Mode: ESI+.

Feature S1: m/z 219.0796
200.128; 21 / 160.069; 19 / 160.043; 41 "C6H10NO2S+ (C2H5NO lost)" / 159.065; 142 / 144.102; 31 / 132.011; 16 / 130.050; 28 / 102.055; 12 / 99.044; 14 / 88.076; 78 "C4H10NO+"
86.097; 26 / 86.032; 74 / 85.029; 999 "C4H5O2+" / 84.044; 16 / 74.060; 45 "C3H8NO+" / 72.081; 44 "C4H10N+" / 70.065; 16 / 60.081; 136 "C3H10N+"
Assignment: C8H15N2O3S+; most likely C8H14N2O3S as [M+H]+. No structure assigned. A better scan would help confirm this. (p = 0.83). Retention time: 0.4 min.

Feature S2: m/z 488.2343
316.151; 143 "C13H22N3O6+" / 226.119; 183 "C10H16N3O3+" / 187.108; 183 "C8H15N2O3+" / 175.120; 141 "C6H15N4O2+" / 166.086; 222 "C9H12NO2+" / 152.057; 340 "C5H6N5O+" / 129.102; 868 "C6H13N2O+" / 126.091; 235 "C7H12NO+" / 120.081; 281 "C8H10N+" / 116.071; 147 "C5H10NO2+"
110.071; 164 "C5H8N3+" / 102.055; 142 "C4H8NO2+" / 86.097; 360 "C5H12N+" / 84.081; 557 "C5H10N+" / 84.045; 163 "C4H6NO+" / 81.034; 337 "C5H5O+" / 72.081; 291 "C4H10N+" / 70.065; 999 "C4H8N+"
Assignment: Tentatively Ac-SDKP, CC(=O)NC(CO)C(=O)NC(CC(=O)O)C(=O)NC(CCCCN)C(=O)N1CCCC1C(=O)O or a related isomer (C20H33N5O9, [M+H]+). (p = 0.52). Retention time: 0.5 min.
Possible structures for C20H33N5O9 [M+H]+ (probability): Ac-SDKP, CC(=O)NC(CO)C(=O)NC(CC(=O)O)C(=O)NC(CCCCN)C(=O)N1CCCC1C(=O)O, p=0.42 | NCCCCC(NC(=O)C(N)CC(=O)O)C(=O)NC(CCC(=O)O)C(=O)N1CCCC1C(=O)O (in silico), p=0.03 | other, p=0.55

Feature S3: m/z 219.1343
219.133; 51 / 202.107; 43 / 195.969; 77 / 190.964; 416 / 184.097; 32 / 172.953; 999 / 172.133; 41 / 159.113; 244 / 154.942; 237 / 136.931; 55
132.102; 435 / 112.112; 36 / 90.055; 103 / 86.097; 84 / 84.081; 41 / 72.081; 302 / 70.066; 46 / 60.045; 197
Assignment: C9H19N2O4+; most likely C9H18N2O4 as [M+H]+. No structure assigned. Some main peaks are unassigned, so the spectrum may be mixed. Retention time: 0.7 min.

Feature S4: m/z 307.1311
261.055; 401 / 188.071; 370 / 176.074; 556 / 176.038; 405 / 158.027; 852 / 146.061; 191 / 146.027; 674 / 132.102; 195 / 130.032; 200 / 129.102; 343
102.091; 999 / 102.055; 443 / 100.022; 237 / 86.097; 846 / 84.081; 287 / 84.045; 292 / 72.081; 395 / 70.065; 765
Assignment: Small ions: 132.102 C6H14NO2+, 102.091 C5H12NO+, 102.055 C4H8NO2+, 86.097 C5H12N+, 84.081 C5H10N+, 84.045 C4H6NO+, 72.081 C4H10N+, 70.065 C4H8N+. Possible markers: 86.097 (leucine or isoleucine immonium), 84.081 (lysine or pipecolate immonium), 84.045 (glutamate or glutamine fragment). No confident formula. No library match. Retention time: 0.8 min.

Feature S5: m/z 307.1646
307.165; 153 "C16H23N2O4+ (precursor)" / 274.914; 30 / 256.904; 76 / 248.095; 27 / 176.037; 21 / 175.119; 29 / 145.991; 21 / 129.102; 37 / 120.081; 40 / 116.071; 29
110.071; 31 / 102.091; 999 "C5H12NO+" / 86.097; 207 "C5H12N+" / 84.081; 77 "C5H10N+" / 84.045; 48 "C4H6NO+" / 72.081; 166 "C4H10N+" / 70.066; 213 "C4H8N+" / 60.045; 25
Assignment: Tentative composition C16H23N2O4+. The call may need more than this one scan. (p = 0.58). Retention time: 1.3 min.

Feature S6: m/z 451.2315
451.233; 737 "C20H31N6O6+ (precursor)" / 409.857; 84 / 403.792; 75 / 175.119; 138 "C6H15N4O2+" / 158.092; 154 "C6H12N3O2+" / 152.057; 884 "C5H6N5O+" / 129.102; 90 "C6H13N2O+" / 126.091; 92 "C7H12NO+" / 120.081; 999 "C8H10N+" / 116.071; 78 "C5H10NO2+"
102.055; 106 "C4H8NO2+" / 86.097; 259 "C5H12N+" / 84.081; 292 "C5H10N+" / 84.045; 164 "C4H6NO+" / 74.061; 102 "C3H8NO+" / 72.081; 299 "C4H10N+" / 70.066; 576 "C4H8N+" / 60.056; 75
Assignment: Tentatively Phe-Arg-Glu, NC(N)=NCCCC(NC(=O)C(N)Cc1ccccc1)C(=O)NC(CCC(=O)O)C(=O)O or a related isomer (C20H30N6O6, [M+H]+). (p = 0.52). Retention time: 1.4 min.

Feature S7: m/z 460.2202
460.221; 999 "C25H31N3NaO4+ (precursor)" / 229.119; 29 / 201.123; 45 "C9H17N2O3+" / 187.108; 28 "C8H15N2O3+" / 169.134; 29 "C9H17N2O+" / 136.076; 51 "C8H10NO+" / 129.102; 179 "C6H13N2O+" / 120.081; 135 "C8H10N+" / 116.071; 35 "C5H10NO2+" / 110.071; 70 "C5H8N3+"
102.055; 44 "C4H8NO2+" / 87.100; 33 / 86.097; 511 "C5H12N+" / 84.081; 171 "C5H10N+" / 84.045; 82 "C4H6NO+" / 74.061; 30 "C3H8NO+" / 72.081; 239 "C4H10N+" / 70.065; 360 "C4H8N+"
Assignment: C25H31N3NaO4+; most likely C25H31N3O4 as [M+Na]+. No structure assigned. (p = 0.75). Retention time: 3.0 min.
Possible structures for C25H31N3O4 [M+Na]+ (probability): Dicoumaroyl Spermidine, O=C(C=Cc1ccc(O)cc1)NCCCCNCCCNC(=O)C=Cc1ccc(O)cc1, p=0.14 | O=C1CC(c2ccc(O)cc2)NCCCN(C(=O)C=Cc2ccc(O)cc2)CCCCN1, p=0.13 | Lunarine, O=C1CCC23C=CC(=O)NCCCCNCCCNC(=O)C=Cc4ccc(c2c4)OC3C1, p=0.08 | other, p=0.65

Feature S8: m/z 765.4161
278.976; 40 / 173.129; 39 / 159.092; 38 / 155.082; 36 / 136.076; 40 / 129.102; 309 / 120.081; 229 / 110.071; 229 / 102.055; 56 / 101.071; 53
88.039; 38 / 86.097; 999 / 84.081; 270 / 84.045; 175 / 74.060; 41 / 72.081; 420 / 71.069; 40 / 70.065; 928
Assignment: Small ions: 129.102 C6H13N2O+, 120.081 C8H10N+, 110.071 C5H8N3+, 102.055 C4H8NO2+, 101.071 C4H9N2O+, 86.097 C5H12N+, 84.081 C5H10N+, 84.045 C4H6NO+, 72.081 C4H10N+, 70.065 C4H8N+. Possible markers: 120.081 (phenylalanine immonium), 110.071 (histidine immonium), 86.097 (leucine or isoleucine immonium). No confident formula. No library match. Retention time: 3.5 min.

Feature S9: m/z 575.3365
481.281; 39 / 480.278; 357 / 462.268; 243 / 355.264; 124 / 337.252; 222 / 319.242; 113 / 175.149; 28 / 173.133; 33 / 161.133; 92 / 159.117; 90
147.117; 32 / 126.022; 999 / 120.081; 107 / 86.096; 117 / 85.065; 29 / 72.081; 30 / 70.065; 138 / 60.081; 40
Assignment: Small ions: 161.133 C12H17+, 159.117 C12H15+, 120.081 C8H10N+, 86.096 C5H12N+, 70.065 C4H8N+. No confident formula. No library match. Retention time: 3.8 min.

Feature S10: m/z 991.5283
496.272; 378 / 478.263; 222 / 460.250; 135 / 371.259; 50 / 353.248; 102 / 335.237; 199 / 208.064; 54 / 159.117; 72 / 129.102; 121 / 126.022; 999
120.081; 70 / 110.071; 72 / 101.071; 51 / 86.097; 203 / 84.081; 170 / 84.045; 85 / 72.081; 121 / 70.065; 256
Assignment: Small ions: 159.117 C12H15+, 129.102 C6H13N2O+, 120.081 C8H10N+, 110.071 C5H8N3+, 101.071 C4H9N2O+, 86.097 C5H12N+, 84.081 C5H10N+, 84.045 C4H6NO+, 72.081 C4H10N+, 70.065 C4H8N+. Possible markers: 86.097 (leucine or isoleucine immonium), 84.081 (lysine or pipecolate immonium), 70.065 (proline immonium). No confident formula. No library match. Retention time: 3.9 min.

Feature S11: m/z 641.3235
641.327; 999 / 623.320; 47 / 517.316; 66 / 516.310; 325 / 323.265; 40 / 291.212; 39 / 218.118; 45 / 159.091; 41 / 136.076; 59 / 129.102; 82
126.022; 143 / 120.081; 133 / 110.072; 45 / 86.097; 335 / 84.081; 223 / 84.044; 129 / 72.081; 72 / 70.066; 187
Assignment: Small ions: 159.091 C10H11N2+, 136.076 C8H10NO+, 129.102 C6H13N2O+, 120.081 C8H10N+, 86.097 C5H12N+, 84.081 C5H10N+, 84.044 C4H6NO+, 72.081 C4H10N+, 70.066 C4H8N+. Possible markers: 136.076 (tyrosine immonium), 120.081 (phenylalanine immonium), 86.097 (leucine or isoleucine immonium). No confident formula. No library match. Retention time: 4.0 min.

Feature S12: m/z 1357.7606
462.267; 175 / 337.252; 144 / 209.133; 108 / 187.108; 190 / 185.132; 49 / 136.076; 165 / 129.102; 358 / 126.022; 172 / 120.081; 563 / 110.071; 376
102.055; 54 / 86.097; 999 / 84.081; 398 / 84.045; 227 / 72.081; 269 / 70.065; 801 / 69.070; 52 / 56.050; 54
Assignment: Small ions: 136.076 C8H10NO+, 129.102 C6H13N2O+, 120.081 C8H10N+, 110.071 C5H8N3+, 102.055 C4H8NO2+, 86.097 C5H12N+, 84.081 C5H10N+, 84.045 C4H6NO+, 72.081 C4H10N+, 70.065 C4H8N+, 69.070 C5H9+, 56.050 C3H6N+. Possible markers: 136.076 (tyrosine immonium), 120.081 (phenylalanine immonium), 110.071 (histidine immonium). No confident formula. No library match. Retention time: 4.2 min.

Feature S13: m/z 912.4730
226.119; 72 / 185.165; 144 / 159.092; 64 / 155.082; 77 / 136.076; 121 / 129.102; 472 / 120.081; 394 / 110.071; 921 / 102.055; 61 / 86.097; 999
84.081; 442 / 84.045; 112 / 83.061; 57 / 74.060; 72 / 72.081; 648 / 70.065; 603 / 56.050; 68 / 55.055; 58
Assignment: Small ions: 159.092 C10H11N2+, 155.082 C7H11N2O2+, 136.076 C8H10NO+, 129.102 C6H13N2O+, 120.081 C8H10N+, 110.071 C5H8N3+, 102.055 C4H8NO2+, 86.097 C5H12N+, 84.081 C5H10N+, 84.045 C4H6NO+, 83.061 C4H7N2+, 74.060 C3H8NO+, 72.081 C4H10N+, 70.065 C4H8N+, 56.050 C3H6N+, 55.055 C4H7+. Possible markers: 120.081 (phenylalanine immonium), 110.071 (histidine immonium), 86.097 (leucine or isoleucine immonium). No confident formula. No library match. Retention time: 4.4 min.

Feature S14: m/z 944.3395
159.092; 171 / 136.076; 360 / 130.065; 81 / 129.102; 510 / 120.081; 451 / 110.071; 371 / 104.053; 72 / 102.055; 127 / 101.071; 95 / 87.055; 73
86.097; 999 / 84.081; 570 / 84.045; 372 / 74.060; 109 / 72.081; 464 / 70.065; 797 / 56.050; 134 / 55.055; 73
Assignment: Small ions: 159.092 C10H11N2+, 130.065 C9H8N+, 129.102 C6H13N2O+, 120.081 C8H10N+, 110.071 C5H8N3+, 102.055 C4H8NO2+, 101.071 C4H9N2O+, 87.055 C3H7N2O+, 86.097 C5H12N+, 84.081 C5H10N+, 84.045 C4H6NO+, 74.060 C3H8NO+, 72.081 C4H10N+, 70.065 C4H8N+, 56.050 C3H6N+, 55.055 C4H7+. Possible markers: 159.092 (tryptophan immonium), 120.081 (phenylalanine immonium), 110.071 (histidine immonium). No confident formula. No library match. Retention time: 4.5 min.

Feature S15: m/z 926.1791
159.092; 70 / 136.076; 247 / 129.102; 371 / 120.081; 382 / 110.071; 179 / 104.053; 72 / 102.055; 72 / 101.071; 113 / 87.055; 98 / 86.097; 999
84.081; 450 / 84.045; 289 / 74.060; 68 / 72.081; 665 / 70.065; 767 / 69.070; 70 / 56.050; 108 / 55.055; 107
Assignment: Small ions: 159.092 C10H11N2+, 136.076 C8H10NO+, 129.102 C6H13N2O+, 120.081 C8H10N+, 110.071 C5H8N3+, 102.055 C4H8NO2+, 101.071 C4H9N2O+, 87.055 C3H7N2O+, 86.097 C5H12N+, 84.081 C5H10N+, 84.045 C4H6NO+, 74.060 C3H8NO+, 72.081 C4H10N+, 70.065 C4H8N+, 69.070 C5H9+, 56.050 C3H6N+, 55.055 C4H7+. Possible markers: 136.076 (tyrosine immonium), 120.081 (phenylalanine immonium), 110.071 (histidine immonium). No confident formula. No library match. Retention time: 4.6 min.

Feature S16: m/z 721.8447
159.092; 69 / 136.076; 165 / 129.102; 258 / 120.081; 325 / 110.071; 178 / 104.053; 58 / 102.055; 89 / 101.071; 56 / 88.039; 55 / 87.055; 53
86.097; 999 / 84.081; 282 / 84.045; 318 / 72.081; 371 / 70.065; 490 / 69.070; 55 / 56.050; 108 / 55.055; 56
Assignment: Small ions: 159.092 C10H11N2+, 136.076 C8H10NO+, 129.102 C6H13N2O+, 120.081 C8H10N+, 110.071 C5H8N3+, 102.055 C4H8NO2+, 101.071 C4H9N2O+, 88.039 C3H6NO2+, 87.055 C3H7N2O+, 86.097 C5H12N+, 84.081 C5H10N+, 84.045 C4H6NO+, 72.081 C4H10N+, 70.065 C4H8N+, 69.070 C5H9+, 56.050 C3H6N+, 55.055 C4H7+. Possible markers: 136.076 (tyrosine immonium), 120.081 (phenylalanine immonium), 110.071 (histidine immonium). No confident formula. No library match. Retention time: 4.9 min.

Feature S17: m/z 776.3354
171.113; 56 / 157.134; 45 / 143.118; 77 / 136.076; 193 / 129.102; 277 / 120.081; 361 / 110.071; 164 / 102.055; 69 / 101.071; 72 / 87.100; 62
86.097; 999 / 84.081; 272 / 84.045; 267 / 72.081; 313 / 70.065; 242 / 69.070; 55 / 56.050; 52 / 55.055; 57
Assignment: Small ions: 136.076 C8H10NO+, 129.102 C6H13N2O+, 120.081 C8H10N+, 110.071 C5H8N3+, 102.055 C4H8NO2+, 101.071 C4H9N2O+, 86.097 C5H12N+, 84.081 C5H10N+, 84.045 C4H6NO+, 72.081 C4H10N+, 70.065 C4H8N+, 69.070 C5H9+, 56.050 C3H6N+, 55.055 C4H7+. Possible markers: 136.076 (tyrosine immonium), 120.081 (phenylalanine immonium), 110.071 (histidine immonium). No confident formula. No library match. Retention time: 4.9 min.

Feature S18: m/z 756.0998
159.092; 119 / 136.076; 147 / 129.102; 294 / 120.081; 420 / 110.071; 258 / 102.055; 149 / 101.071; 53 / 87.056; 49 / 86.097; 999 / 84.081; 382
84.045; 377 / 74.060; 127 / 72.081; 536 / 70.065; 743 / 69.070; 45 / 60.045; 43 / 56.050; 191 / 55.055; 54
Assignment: Small ions: 159.092 C10H11N2+, 136.076 C8H10NO+, 129.102 C6H13N2O+, 120.081 C8H10N+, 110.071 C5H8N3+, 102.055 C4H8NO2+, 101.071 C4H9N2O+, 86.097 C5H12N+, 84.081 C5H10N+, 84.045 C4H6NO+, 74.060 C3H8NO+, 72.081 C4H10N+, 70.065 C4H8N+, 56.050 C3H6N+, 55.055 C4H7+. Possible markers: 120.081 (phenylalanine immonium), 110.071 (histidine immonium), 86.097 (leucine or isoleucine immonium). No confident formula. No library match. Retention time: 4.9 min.

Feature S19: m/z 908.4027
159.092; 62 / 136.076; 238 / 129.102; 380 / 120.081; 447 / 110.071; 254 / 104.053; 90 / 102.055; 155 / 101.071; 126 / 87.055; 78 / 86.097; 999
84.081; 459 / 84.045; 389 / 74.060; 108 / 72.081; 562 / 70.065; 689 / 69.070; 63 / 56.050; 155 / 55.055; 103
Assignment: Small ions: 159.092 C10H11N2+, 136.076 C8H10NO+, 129.102 C6H13N2O+, 120.081 C8H10N+, 110.071 C5H8N3+, 102.055 C4H8NO2+, 101.071 C4H9N2O+, 87.055 C3H7N2O+, 86.097 C5H12N+, 84.081 C5H10N+, 84.045 C4H6NO+, 74.060 C3H8NO+, 72.081 C4H10N+, 70.065 C4H8N+, 69.070 C5H9+, 56.050 C3H6N+, 55.055 C4H7+. Possible markers: 136.076 (tyrosine immonium), 120.081 (phenylalanine immonium), 110.071 (histidine immonium). No confident formula. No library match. Retention time: 5.0 min.

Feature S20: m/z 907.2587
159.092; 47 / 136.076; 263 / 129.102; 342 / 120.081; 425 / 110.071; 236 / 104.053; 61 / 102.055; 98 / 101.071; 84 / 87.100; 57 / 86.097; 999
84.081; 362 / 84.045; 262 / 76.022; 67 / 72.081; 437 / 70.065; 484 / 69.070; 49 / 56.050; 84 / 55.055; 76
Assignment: Small ions: 136.076 C8H10NO+, 129.102 C6H13N2O+, 120.081 C8H10N+, 110.071 C5H8N3+, 102.055 C4H8NO2+, 101.071 C4H9N2O+, 86.097 C5H12N+, 84.081 C5H10N+, 84.045 C4H6NO+, 72.081 C4H10N+, 70.065 C4H8N+, 56.050 C3H6N+, 55.055 C4H7+. Possible markers: 136.076 (tyrosine immonium), 120.081 (phenylalanine immonium), 110.071 (histidine immonium). No confident formula. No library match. Retention time: 5.0 min.

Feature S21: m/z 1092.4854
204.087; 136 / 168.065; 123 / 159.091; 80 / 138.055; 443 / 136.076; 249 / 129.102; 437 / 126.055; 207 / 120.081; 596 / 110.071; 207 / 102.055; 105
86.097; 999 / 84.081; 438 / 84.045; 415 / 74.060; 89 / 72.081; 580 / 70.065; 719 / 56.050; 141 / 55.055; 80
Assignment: Small ions: 159.091 C10H11N2+, 138.055 C7H8NO2+, 120.081 C8H10N+, 110.071 C5H8N3+, 102.055 C4H8NO2+, 86.097 C5H12N+, 84.081 C5H10N+, 84.045 C4H6NO+, 74.060 C3H8NO+, 72.081 C4H10N+, 70.065 C4H8N+, 56.050 C3H6N+, 55.055 C4H7+. Possible markers: 120.081 (phenylalanine immonium), 110.071 (histidine immonium), 86.097 (leucine or isoleucine immonium). No confident formula. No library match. Retention time: 5.0 min.

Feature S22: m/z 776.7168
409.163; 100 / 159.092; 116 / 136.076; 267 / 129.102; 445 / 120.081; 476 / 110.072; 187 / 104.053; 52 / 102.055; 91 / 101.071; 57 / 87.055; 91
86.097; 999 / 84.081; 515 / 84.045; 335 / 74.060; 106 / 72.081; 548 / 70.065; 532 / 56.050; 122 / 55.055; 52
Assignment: Small ions: 159.092 C10H11N2+, 136.076 C8H10NO+, 129.102 C6H13N2O+, 120.081 C8H10N+, 102.055 C4H8NO2+, 101.071 C4H9N2O+, 87.055 C3H7N2O+, 86.097 C5H12N+, 84.081 C5H10N+, 84.045 C4H6NO+, 74.060 C3H8NO+, 72.081 C4H10N+, 70.065 C4H8N+, 56.050 C3H6N+, 55.055 C4H7+. Possible markers: 136.076 (tyrosine immonium), 120.081 (phenylalanine immonium), 86.097 (leucine or isoleucine immonium). No confident formula. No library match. Retention time: 5.1 min.

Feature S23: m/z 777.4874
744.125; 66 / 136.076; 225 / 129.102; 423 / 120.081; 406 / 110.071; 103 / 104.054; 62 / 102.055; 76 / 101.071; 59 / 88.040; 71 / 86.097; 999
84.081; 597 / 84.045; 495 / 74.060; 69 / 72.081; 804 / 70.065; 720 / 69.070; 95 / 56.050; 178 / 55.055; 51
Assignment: Small ions: 136.076 C8H10NO+, 129.102 C6H13N2O+, 120.081 C8H10N+, 110.071 C5H8N3+, 102.055 C4H8NO2+, 101.071 C4H9N2O+, 88.040 C3H6NO2+, 86.097 C5H12N+, 84.081 C5H10N+, 84.045 C4H6NO+, 74.060 C3H8NO+, 72.081 C4H10N+, 70.065 C4H8N+, 69.070 C5H9+, 56.050 C3H6N+, 55.055 C4H7+. Possible markers: 136.076 (tyrosine immonium), 120.081 (phenylalanine immonium), 86.097 (leucine or isoleucine immonium). No confident formula. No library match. Retention time: 5.5 min.

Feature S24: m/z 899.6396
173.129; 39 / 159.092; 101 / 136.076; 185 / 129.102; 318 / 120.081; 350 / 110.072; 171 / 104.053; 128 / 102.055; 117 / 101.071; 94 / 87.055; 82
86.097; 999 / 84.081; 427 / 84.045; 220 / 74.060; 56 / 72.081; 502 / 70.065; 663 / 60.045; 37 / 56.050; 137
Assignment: Small ions: 159.092 C10H11N2+, 136.076 C8H10NO+, 129.102 C6H13N2O+, 120.081 C8H10N+, 102.055 C4H8NO2+, 101.071 C4H9N2O+, 87.055 C3H7N2O+, 86.097 C5H12N+, 84.081 C5H10N+, 84.045 C4H6NO+, 74.060 C3H8NO+, 72.081 C4H10N+, 70.065 C4H8N+, 56.050 C3H6N+. Possible markers: 136.076 (tyrosine immonium), 120.081 (phenylalanine immonium), 86.097 (leucine or isoleucine immonium). No confident formula. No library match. Retention time: 5.6 min.

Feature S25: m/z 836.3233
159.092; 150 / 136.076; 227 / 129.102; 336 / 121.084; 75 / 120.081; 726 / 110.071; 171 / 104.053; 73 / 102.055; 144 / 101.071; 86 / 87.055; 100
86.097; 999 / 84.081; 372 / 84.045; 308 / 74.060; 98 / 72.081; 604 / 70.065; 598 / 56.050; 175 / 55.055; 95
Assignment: Small ions: 159.092 C10H11N2+, 129.102 C6H13N2O+, 120.081 C8H10N+, 110.071 C5H8N3+, 102.055 C4H8NO2+, 101.071 C4H9N2O+, 87.055 C3H7N2O+, 86.097 C5H12N+, 84.081 C5H10N+, 84.045 C4H6NO+, 74.060 C3H8NO+, 72.081 C4H10N+, 70.065 C4H8N+, 56.050 C3H6N+, 55.055 C4H7+. Possible markers: 159.092 (tryptophan immonium), 120.081 (phenylalanine immonium), 110.071 (histidine immonium). No confident formula. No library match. Retention time: 5.6 min.
